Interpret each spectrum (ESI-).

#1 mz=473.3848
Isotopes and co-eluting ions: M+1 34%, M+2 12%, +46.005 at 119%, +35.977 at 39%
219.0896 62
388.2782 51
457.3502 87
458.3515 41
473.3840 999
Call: Ion formula probably C27H53O6-. This scan alone may not settle the call. tR 10.6 min.

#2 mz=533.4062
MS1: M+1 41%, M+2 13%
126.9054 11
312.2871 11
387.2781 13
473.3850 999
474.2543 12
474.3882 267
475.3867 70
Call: Mass differences fit C2H4O2 to 473.3850. Ion formula probably C29H57O8-. This ion alone may not settle the call. tR 10.6 min.

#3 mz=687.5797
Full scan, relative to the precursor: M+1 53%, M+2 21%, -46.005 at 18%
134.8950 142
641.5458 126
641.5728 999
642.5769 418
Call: Likely inorganic or metal-containing ion. tR 10.6 min.

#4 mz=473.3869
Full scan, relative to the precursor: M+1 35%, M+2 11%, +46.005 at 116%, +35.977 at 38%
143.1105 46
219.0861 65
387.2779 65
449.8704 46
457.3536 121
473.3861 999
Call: The ion is C27H53O6-. This scan alone may not settle the call. tR 10.6 min.

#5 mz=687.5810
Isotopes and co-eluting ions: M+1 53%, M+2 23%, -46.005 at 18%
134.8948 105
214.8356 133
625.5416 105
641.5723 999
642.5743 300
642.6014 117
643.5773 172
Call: Likely inorganic or metal-containing ion. tR 10.6 min.

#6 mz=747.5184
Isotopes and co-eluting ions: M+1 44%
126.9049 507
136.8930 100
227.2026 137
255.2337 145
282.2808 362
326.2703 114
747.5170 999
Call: The ion is C40H76O10P-. This scan alone may not settle the call. tR 10.7 min.

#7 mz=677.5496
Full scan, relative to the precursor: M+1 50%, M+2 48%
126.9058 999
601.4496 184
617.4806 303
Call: Likely inorganic or metal-containing ion. This scan alone may not settle the call. tR 10.7 min.

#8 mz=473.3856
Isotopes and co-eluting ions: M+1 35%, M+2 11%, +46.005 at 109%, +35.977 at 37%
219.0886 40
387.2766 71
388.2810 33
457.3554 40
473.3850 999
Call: The ion is C27H53O6-. This scan alone may not settle the call. tR 10.7 min.

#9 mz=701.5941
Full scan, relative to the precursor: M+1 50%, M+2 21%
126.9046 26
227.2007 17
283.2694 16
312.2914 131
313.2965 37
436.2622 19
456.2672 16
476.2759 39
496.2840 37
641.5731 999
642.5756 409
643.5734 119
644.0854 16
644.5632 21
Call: Mass differences fit C2H4O2 to 641.5731. Ion formula probably C41H81O8-. This ion alone may not settle the call. tR 10.7 min.

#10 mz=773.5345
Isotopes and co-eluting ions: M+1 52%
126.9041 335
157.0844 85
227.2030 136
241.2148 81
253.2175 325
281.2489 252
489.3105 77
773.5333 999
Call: The ion is C42H78O10P-. This scan alone may not settle the call. tR 10.7 min.

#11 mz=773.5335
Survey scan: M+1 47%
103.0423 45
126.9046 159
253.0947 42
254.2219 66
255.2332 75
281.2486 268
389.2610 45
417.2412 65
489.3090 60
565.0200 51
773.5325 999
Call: Main product ions: 281.2486 C18H33O2-, 255.2332 C16H31O2-. Ion formula probably C42H78O10P-. tR 10.7 min.

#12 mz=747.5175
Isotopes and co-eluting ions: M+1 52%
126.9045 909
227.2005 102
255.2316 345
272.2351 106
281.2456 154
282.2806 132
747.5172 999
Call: The ion is C40H76O10P-. This scan alone may not settle the call. tR 10.7 min.

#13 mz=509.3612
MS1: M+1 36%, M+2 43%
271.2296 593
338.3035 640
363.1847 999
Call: The ion is C27H54ClO6-. This ion alone may not settle the call. tR 10.7 min.

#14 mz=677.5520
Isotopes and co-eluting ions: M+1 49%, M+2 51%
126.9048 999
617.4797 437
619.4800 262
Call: Likely inorganic or metal-containing ion. This scan alone may not settle the call. tR 10.7 min.

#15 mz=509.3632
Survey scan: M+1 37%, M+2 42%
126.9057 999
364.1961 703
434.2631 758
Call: Ion formula probably C27H54ClO6-. This ion alone may not settle the call. Some main peaks are unassigned, so the spectrum may be mixed. tR 10.8 min.

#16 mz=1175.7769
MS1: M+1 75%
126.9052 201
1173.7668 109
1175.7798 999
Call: Ion formula probably C66H112O15P-. This scan alone may not settle the call. tR 10.8 min.

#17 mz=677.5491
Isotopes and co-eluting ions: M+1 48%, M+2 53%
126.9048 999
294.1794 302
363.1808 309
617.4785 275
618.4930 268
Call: Likely inorganic or metal-containing ion. This scan alone may not settle the call. tR 10.8 min.

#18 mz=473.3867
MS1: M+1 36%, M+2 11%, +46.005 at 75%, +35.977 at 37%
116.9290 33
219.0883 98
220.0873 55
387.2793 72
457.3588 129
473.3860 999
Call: The ion is C27H53O6-. This scan alone may not settle the call. tR 10.8 min.

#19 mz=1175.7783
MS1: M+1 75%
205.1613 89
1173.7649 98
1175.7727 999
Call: Ion formula probably C66H112O15P-. This scan alone may not settle the call. tR 10.8 min.

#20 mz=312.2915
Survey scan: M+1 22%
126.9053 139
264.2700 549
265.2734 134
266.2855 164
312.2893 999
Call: Mass differences fit CH2O2 to 266.2855. Ion formula probably C19H38NO2-. tR 10.8 min.

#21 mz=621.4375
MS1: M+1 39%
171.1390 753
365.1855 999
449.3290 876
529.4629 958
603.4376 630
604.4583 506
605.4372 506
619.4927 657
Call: Assigned ions: 449.3290 C27H45O5-, 171.1390 C10H19O2-. Ion formula probably C36H61O8-. tR 10.9 min.

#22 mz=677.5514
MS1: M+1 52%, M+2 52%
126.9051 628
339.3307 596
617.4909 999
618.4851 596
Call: Likely inorganic or metal-containing ion. This scan alone may not settle the call. tR 10.9 min.

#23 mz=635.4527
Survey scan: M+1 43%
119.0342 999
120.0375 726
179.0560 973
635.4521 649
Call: The ion is C37H63O8-. This scan alone may not settle the call. tR 10.9 min.

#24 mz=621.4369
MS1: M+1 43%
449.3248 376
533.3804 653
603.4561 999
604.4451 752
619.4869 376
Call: Ion formula probably C36H61O8-. This scan alone may not settle the call. Some main peaks are unassigned, so the spectrum may be mixed. tR 10.9 min.

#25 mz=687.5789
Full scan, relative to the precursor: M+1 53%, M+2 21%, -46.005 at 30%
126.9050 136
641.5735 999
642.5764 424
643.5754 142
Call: Likely inorganic or metal-containing ion. tR 10.9 min.

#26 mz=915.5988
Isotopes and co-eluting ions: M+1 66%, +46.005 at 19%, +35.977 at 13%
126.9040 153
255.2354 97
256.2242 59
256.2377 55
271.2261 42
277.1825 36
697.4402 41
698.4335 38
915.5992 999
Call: Ion formula probably C56H83O10-. This scan alone may not settle the call. tR 11.0 min.

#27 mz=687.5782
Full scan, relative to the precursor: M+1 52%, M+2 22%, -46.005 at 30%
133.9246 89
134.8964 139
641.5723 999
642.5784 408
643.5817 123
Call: Likely inorganic or metal-containing ion. tR 11.0 min.

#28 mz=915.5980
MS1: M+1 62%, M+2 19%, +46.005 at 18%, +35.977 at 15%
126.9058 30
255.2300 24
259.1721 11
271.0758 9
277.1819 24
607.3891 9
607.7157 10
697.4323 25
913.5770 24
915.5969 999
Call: Ion formula probably C56H83O10-. This scan alone may not settle the call. tR 11.0 min.

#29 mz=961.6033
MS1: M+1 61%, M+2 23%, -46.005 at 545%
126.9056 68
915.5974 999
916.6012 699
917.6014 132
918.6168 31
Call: Mass differences fit CH2O2 to 915.5974. Ion formula probably C50H90O15P-. tR 11.0 min.

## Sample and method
Species: Asparagopsis taxiformis
Instrument: Bruker timsTOF
This injection: sampling year: 2023; material: gametophyte thalli; time: Summer; sample source: sample; fractiontype: I'; month: 6
Title: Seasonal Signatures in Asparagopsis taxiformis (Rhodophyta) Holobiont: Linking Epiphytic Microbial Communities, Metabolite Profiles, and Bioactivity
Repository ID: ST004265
